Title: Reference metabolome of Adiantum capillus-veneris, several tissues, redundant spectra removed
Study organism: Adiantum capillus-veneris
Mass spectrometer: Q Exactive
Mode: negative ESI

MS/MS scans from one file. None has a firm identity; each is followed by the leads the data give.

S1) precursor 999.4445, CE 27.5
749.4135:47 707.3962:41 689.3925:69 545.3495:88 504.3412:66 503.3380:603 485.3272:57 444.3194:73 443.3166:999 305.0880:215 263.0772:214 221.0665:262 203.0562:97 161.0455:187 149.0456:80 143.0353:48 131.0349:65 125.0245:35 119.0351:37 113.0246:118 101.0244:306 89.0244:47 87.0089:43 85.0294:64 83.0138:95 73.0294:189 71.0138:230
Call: Ion C48H71O22-, likely [M-H]- of C48H72O22; structure open. Confidence 0.75.
Assigned peaks: 71.0138 C3H3O2-; 73.0294 C3H5O2-; 83.0138 C4H3O2-; 85.0294 C4H5O2-; 87.0089 C3H3O3-; 89.0244 C3H5O3-; 101.0244 C4H5O3-; 113.0246 C5H5O3-; 131.0349 C5H7O4-; 143.0353 C6H7O4-; 149.0456 C5H9O5-; 161.0455 C6H9O5-; 203.0562 C8H11O6-; 221.0665 C8H13O7-; 263.0772 C10H15O8-; 305.0880 C12H17O9-; 443.3166 C28H43O4-; 485.3272 C30H45O5-; 503.3380 C30H47O6-; 689.3925 C38H57O11-; 707.3962 C45H55O7-; 749.4135 C40H61O13-

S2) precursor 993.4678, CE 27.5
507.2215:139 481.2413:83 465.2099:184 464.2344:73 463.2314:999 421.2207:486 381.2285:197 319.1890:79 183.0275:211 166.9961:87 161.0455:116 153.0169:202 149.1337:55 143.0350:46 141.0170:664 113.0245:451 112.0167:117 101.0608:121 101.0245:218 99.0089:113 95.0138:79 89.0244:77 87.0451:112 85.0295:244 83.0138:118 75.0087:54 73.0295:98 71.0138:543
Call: By mass alone: 149.1337 C11H17-, 113.0245 C5H5O3-, 101.0608 C5H9O2-, 101.0245 C4H5O3-, 99.0089 C4H3O3-, 95.0138 C5H3O2-, 89.0244 C3H5O3-, 87.0451 C4H7O2-, 85.0295 C4H5O2-, 83.0138 C4H3O2-, 75.0087 C2H3O3-, 73.0295 C3H5O2-, 71.0138 C3H3O2-.

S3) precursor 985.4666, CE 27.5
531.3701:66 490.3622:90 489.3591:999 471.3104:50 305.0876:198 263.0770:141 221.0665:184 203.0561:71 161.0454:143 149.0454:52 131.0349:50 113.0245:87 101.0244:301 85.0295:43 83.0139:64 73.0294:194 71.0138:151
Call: Best ion formula, uncertain: C48H73O21-. Confidence 0.65.
Assigned peaks: 71.0138 C3H3O2-; 73.0294 C3H5O2-; 83.0139 C4H3O2-; 85.0295 C4H5O2-; 101.0244 C4H5O3-; 113.0245 C5H5O3-; 131.0349 C5H7O4-; 149.0454 C5H9O5-; 161.0454 C6H9O5-; 203.0561 C8H11O6-; 221.0665 C8H13O7-; 263.0770 C10H15O8-; 305.0876 C12H17O9-; 489.3591 C30H49O5-

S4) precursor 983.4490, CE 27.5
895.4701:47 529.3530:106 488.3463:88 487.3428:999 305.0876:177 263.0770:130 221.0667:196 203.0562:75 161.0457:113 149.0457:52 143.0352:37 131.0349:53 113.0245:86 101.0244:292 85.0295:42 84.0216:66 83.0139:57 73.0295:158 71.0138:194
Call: Best ion formula, uncertain: C48H71O21-. Confidence 0.65.
Assigned peaks: 71.0138 C3H3O2-; 73.0295 C3H5O2-; 83.0139 C4H3O2-; 85.0295 C4H5O2-; 101.0244 C4H5O3-; 113.0245 C5H5O3-; 131.0349 C5H7O4-; 149.0457 C5H9O5-; 161.0457 C6H9O5-; 203.0562 C8H11O6-; 221.0667 C8H13O7-; 263.0770 C10H15O8-; 305.0876 C12H17O9-; 487.3428 C30H47O5-; 895.4701 C46H71O17- (loss of C2O4)

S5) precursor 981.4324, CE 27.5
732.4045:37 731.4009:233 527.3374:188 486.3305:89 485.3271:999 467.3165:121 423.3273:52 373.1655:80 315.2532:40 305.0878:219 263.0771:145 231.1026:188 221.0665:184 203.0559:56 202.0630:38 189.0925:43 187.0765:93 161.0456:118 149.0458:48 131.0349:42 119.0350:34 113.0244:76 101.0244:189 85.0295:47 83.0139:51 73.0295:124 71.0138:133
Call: By mass alone: 161.0456 C6H9O5-, 113.0244 C5H5O3-, 101.0244 C4H5O3-, 83.0139 C4H3O2-, 73.0295 C3H5O2-, 71.0138 C3H3O2-.

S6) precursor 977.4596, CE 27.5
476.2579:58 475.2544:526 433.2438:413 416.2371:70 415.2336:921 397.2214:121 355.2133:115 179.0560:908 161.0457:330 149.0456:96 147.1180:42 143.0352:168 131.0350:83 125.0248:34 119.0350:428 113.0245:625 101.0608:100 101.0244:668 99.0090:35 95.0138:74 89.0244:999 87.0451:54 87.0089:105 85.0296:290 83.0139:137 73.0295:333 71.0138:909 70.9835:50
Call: By mass alone: 161.0457 C6H9O5-, 143.0352 C6H7O4-, 119.0350 C4H7O4-, 113.0245 C5H5O3-, 101.0608 C5H9O2-, 101.0244 C4H5O3-, 95.0138 C5H3O2-, 89.0244 C3H5O3-, 87.0451 C4H7O2-, 87.0089 C3H3O3-, 85.0296 C4H5O2-, 83.0139 C4H3O2-, 73.0295 C3H5O2-, 71.0138 C3H3O2-.

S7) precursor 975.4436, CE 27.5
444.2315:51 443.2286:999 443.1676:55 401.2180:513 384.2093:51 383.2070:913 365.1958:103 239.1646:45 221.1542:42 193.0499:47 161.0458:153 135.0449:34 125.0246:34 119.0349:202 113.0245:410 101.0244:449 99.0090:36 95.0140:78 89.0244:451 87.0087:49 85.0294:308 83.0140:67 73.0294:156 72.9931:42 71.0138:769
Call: Best ion formula, uncertain: C46H71O22-. Confidence 0.74.
Assigned peaks: 71.0138 C3H3O2-; 72.9931 C2HO3-; 73.0294 C3H5O2-; 83.0140 C4H3O2-; 85.0294 C4H5O2-; 87.0087 C3H3O3-; 89.0244 C3H5O3-; 95.0140 C5H3O2-; 101.0244 C4H5O3-; 113.0245 C5H5O3-; 119.0349 C4H7O4-; 161.0458 C6H9O5-; 401.2180 C20H33O8-; 443.1676 C31H23O3-; 443.2286 C22H35O9-

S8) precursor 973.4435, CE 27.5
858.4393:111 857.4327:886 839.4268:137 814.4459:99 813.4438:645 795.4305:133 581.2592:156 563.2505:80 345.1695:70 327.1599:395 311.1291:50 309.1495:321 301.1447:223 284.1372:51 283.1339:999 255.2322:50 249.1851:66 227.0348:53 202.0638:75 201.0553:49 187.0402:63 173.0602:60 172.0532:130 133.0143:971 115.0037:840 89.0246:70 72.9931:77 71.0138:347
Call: By mass alone: 115.0037 C4H3O4-, 89.0246 C3H5O3-, 72.9931 C2HO3-, 71.0138 C3H3O2-.

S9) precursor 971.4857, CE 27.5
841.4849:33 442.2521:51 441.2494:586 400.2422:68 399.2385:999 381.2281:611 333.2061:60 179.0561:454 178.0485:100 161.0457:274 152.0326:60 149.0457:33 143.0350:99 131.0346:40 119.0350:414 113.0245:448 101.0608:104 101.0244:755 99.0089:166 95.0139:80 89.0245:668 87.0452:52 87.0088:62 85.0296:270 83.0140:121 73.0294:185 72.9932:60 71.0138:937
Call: Ion formula C48H75O20-; adduct and structure open. Confidence 0.93.
Assigned peaks: 71.0138 C3H3O2-; 72.9932 C2HO3-; 73.0294 C3H5O2-; 83.0140 C4H3O2-; 85.0296 C4H5O2-; 87.0088 C3H3O3-; 87.0452 C4H7O2-; 89.0245 C3H5O3-; 95.0139 C5H3O2-; 99.0089 C4H3O3-; 101.0244 C4H5O3-; 101.0608 C5H9O2-; 113.0245 C5H5O3-; 119.0350 C4H7O4-; 131.0346 C5H7O4-; 143.0350 C6H7O4-; 161.0457 C6H9O5-; 179.0561 C6H11O6-; 381.2281 C21H33O6-; 441.2494 C23H37O8-

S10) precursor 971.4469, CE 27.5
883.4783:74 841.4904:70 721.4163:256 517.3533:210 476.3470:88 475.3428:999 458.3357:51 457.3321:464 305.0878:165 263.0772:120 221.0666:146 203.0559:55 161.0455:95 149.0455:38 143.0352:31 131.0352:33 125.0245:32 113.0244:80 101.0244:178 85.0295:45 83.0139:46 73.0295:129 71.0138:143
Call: By mass alone: 113.0244 C5H5O3-, 101.0244 C4H5O3-, 73.0295 C3H5O2-, 71.0138 C3H3O2-.

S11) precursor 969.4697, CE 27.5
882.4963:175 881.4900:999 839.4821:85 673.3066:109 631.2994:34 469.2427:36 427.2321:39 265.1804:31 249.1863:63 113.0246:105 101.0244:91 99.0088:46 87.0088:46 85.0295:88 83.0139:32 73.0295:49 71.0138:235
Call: Ion C48H73O20-, likely [M-H]- of C48H74O20; structure open. Confidence 0.78.
Assigned peaks: 71.0138 C3H3O2-; 73.0295 C3H5O2-; 85.0295 C4H5O2-; 87.0088 C3H3O3-; 99.0088 C4H3O3-; 101.0244 C4H5O3-; 113.0246 C5H5O3-; 249.1863 C16H25O2-; 839.4821 C44H71O15-; 881.4900 C46H73O16- (loss of C2O4)

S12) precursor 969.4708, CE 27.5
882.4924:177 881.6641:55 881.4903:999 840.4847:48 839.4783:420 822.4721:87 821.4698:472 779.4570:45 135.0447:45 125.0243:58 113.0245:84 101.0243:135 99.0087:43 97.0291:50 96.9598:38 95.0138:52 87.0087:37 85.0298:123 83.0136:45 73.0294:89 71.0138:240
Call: Ion C48H73O20-, likely [M-H]- of C48H74O20; structure open. Confidence 0.80.
Assigned peaks: 71.0138 C3H3O2-; 73.0294 C3H5O2-; 83.0136 C4H3O2-; 85.0298 C4H5O2-; 95.0138 C5H3O2-; 97.0291 C5H5O2-; 99.0087 C4H3O3-; 101.0243 C4H5O3-; 113.0245 C5H5O3-; 125.0243 C6H5O3-; 135.0447 C8H7O2-; 821.4698 C44H69O14-; 881.4903 C46H73O16- (loss of C2O4)

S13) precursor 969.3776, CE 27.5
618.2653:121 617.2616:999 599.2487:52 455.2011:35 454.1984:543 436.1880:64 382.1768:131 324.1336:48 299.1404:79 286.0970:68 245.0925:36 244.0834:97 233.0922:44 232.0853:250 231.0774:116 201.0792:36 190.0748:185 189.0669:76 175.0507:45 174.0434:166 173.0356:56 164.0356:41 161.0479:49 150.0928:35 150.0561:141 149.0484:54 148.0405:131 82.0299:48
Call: By mass alone: 173.0356 C9H5N2O2-, 150.0561 C8H8NO2-, 148.0405 C8H6NO2-.

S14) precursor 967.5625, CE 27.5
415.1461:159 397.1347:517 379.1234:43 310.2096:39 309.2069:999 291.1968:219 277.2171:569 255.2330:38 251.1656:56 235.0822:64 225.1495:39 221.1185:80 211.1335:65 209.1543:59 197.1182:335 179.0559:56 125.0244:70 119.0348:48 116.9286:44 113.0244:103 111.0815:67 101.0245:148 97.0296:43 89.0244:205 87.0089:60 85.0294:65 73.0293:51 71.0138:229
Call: By mass alone: 125.0244 C6H5O3-, 113.0244 C5H5O3-, 111.0815 C7H11O-, 101.0245 C4H5O3-, 89.0244 C3H5O3-, 87.0089 C3H3O3-, 85.0294 C4H5O2-, 73.0293 C3H5O2-, 71.0138 C3H3O2-.

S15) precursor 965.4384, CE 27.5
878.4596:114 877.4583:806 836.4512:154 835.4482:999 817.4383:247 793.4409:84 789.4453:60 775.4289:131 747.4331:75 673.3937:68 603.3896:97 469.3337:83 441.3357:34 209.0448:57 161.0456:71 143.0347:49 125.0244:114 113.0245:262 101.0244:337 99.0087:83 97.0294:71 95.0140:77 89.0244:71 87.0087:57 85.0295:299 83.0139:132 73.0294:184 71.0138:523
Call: Best ion formula, uncertain: C48H69O20-. Confidence 0.80.
Assigned peaks: 71.0138 C3H3O2-; 73.0294 C3H5O2-; 83.0139 C4H3O2-; 85.0295 C4H5O2-; 87.0087 C3H3O3-; 89.0244 C3H5O3-; 95.0140 C5H3O2-; 97.0294 C5H5O2-; 99.0087 C4H3O3-; 101.0244 C4H5O3-; 113.0245 C5H5O3-; 125.0244 C6H5O3-; 143.0347 C6H7O4-; 161.0456 C6H9O5-; 469.3337 C30H45O4-; 747.4331 C41H63O12-; 775.4289 C42H63O13-; 789.4453 C43H65O13-; 793.4409 C42H65O14-; 817.4383 C44H65O14-; 835.4482 C44H67O15-
